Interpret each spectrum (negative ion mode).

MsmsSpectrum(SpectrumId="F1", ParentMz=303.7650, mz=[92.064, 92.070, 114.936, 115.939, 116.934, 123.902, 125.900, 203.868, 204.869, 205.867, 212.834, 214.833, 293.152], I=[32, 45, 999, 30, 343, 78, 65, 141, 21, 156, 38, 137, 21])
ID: Reads as inorganic or metal-containing ion. Confidence 0.80. Elutes at 1657 s. CE 77.

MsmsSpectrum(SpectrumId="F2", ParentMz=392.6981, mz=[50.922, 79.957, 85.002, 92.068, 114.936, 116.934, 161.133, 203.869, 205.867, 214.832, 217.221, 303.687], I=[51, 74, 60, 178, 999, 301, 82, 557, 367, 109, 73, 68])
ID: Reads as inorganic or metal-containing ion. Confidence 0.80. Elutes at 1655 s. CE 77.

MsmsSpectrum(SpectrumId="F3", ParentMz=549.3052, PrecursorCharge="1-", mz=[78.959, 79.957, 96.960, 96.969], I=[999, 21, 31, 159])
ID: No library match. Tentative formulas, best first: C24H46N4O8P- (61% of fragment height); C23H50O12P- (67% of fragment height). Elutes at 1659 s. CE 77.

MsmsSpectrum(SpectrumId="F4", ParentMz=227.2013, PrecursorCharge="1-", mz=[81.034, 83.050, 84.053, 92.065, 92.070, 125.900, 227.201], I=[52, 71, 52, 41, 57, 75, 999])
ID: Ion C14H27O2-, likely [M-H]- of C14H28O2; structure open. Elutes at 1657 s. CE 77.

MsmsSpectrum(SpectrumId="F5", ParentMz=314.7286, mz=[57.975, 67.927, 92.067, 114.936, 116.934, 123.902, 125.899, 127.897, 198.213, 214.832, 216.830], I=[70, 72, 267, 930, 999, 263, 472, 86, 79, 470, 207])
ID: Reads as inorganic or metal-containing ion. Confidence 0.80. Elutes at 1662 s. CE 77.

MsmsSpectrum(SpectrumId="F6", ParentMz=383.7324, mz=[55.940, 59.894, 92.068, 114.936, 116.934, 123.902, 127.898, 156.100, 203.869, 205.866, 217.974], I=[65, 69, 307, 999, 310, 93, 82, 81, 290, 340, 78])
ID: Reads as inorganic or metal-containing ion. Confidence 0.80. Elutes at 1658 s. CE 77.

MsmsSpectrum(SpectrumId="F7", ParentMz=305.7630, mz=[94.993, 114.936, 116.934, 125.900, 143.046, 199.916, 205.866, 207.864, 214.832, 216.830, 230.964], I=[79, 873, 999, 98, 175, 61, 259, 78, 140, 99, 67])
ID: Reads as inorganic or metal-containing ion. Confidence 0.80. Elutes at 1661 s. CE 77.

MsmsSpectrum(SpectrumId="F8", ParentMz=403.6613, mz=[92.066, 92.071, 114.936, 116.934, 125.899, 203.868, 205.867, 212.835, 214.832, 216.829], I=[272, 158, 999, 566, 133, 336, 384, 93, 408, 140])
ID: Reads as inorganic or metal-containing ion. Confidence 0.80. Elutes at 1662 s. CE 77.

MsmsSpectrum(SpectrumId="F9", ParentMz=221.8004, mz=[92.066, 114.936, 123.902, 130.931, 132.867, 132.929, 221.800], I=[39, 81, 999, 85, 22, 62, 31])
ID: Reads as inorganic or metal-containing ion. Confidence 0.80. Elutes at 1661 s. CE 77.

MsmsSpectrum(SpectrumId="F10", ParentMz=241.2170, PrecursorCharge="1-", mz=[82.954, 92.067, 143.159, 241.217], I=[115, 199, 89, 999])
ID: Tentative composition C15H29O2-. Elutes at 1665 s. CE 77.

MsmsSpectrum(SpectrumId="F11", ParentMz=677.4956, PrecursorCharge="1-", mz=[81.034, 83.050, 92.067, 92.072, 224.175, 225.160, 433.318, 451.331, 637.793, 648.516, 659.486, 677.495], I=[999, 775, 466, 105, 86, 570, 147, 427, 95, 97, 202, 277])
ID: Tentative composition C36H65N6O6-. Confidence 0.81. Elutes at 1659 s. CE 77.
Assigned peaks: 81.034 = C5H5O-; 83.050 = C5H7O-; 92.072 = C3H10NO2-; 225.160 = C12H21N2O2-; 433.318 = C24H41N4O3-; 659.486 = C36H63N6O5-; 677.495 = precursor

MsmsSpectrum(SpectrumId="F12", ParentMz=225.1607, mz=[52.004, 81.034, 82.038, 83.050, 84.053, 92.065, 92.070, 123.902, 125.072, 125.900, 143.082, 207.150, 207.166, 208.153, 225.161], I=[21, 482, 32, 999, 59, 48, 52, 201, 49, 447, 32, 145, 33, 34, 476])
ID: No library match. No confident formula. Mass differences fit H2O to 207.150. Elutes at 1665 s. CE 77.

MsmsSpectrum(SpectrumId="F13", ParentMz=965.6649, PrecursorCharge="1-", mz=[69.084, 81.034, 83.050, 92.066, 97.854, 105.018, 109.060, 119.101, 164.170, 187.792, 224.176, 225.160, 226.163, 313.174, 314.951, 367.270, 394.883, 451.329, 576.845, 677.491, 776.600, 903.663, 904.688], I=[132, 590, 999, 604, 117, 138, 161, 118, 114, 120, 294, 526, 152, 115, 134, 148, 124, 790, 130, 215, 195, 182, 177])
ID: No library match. No confident formula. Elutes at 1663 s. CE 77.

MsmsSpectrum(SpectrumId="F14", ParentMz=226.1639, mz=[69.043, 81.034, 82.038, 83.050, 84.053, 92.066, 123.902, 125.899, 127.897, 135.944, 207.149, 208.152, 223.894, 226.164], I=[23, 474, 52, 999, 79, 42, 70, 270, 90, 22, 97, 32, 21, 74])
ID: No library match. No confident formula. Elutes at 1665 s. CE 77.

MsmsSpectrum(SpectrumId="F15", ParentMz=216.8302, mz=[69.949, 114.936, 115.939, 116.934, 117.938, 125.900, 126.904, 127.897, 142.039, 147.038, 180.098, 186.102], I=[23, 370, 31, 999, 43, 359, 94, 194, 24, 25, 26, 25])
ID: Reads as inorganic or metal-containing ion. Confidence 0.80. Elutes at 1657 s. CE 77.

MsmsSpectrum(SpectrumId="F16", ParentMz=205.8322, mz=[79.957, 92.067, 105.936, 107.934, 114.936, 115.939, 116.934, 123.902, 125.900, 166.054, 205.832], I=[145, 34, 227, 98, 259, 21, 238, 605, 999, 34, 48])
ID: Reads as inorganic or metal-containing ion. Confidence 0.80. Elutes at 1664 s. CE 77.

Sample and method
Acquired on: Thermo Q Exactive Orbitrap
Method: MS/MS negative mode
Run type: pooled QC
This injection: chromatography: HILIC; SeQuant ZIC-pHILIC (150 x 4.2 mm, 5 um); material: Cultured cells
Project: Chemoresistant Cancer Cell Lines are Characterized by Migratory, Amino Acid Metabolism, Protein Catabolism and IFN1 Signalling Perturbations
